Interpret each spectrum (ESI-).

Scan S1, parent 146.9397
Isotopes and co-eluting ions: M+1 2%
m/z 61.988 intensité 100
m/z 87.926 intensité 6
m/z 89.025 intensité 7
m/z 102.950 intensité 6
Likely inorganic or metal-containing ion. A better scan would help confirm this. Elutes at 24.3 min. CE 53.

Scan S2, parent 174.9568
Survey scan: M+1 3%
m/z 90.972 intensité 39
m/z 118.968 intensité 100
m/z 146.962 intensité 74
Likely calcium adduct ion: CaC3H3O6-. Elutes at 24.1 min. CE 53.

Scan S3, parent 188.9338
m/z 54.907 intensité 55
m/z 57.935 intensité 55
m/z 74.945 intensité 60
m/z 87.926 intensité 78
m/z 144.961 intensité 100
Likely inorganic or metal-containing ion. The spectrum may be mixed. Elutes at 24.0 min. CE 53.

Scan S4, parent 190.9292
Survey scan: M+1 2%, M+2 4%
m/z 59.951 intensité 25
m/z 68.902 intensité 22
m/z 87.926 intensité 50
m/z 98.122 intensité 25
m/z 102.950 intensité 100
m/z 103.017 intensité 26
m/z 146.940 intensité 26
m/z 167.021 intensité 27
Likely inorganic or metal-containing ion. A better scan would help confirm this. Elutes at 24.0 min. CE 53.

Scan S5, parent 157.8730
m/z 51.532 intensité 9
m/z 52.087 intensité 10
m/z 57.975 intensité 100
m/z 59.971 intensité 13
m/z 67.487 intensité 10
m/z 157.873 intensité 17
Likely inorganic or metal-containing ion. A better scan would help confirm this. Elutes at 24.0 min. CE 53.

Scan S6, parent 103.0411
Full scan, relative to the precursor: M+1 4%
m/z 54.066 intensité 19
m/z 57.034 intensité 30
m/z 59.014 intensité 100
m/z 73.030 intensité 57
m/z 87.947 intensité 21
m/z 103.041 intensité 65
No formula scored well. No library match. Elutes at 24.1 min. CE 53.

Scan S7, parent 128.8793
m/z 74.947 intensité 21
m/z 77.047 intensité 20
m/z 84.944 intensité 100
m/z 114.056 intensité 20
Likely inorganic or metal-containing ion. The spectrum may be mixed. Elutes at 24.0 min. CE 53.

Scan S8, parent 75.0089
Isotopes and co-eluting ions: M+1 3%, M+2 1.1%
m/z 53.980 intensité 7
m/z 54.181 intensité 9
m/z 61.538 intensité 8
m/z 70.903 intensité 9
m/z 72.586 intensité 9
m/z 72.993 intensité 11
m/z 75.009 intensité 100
Best ion formula, uncertain: C2H3O3-. Elutes at 24.1 min. CE 53.

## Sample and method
Organism or sample type: Rattus norvegicus
Instrument: Thermo Q Exactive Orbitrap
Treatment: vehicle (saline)
Time: 3 weeks treatment
Material: serum
Health: control (group housed)
Run details: chromatography: HILIC; SeQuant ZIC-HILIC (150 x 2.1mm,5um); group: Control
Data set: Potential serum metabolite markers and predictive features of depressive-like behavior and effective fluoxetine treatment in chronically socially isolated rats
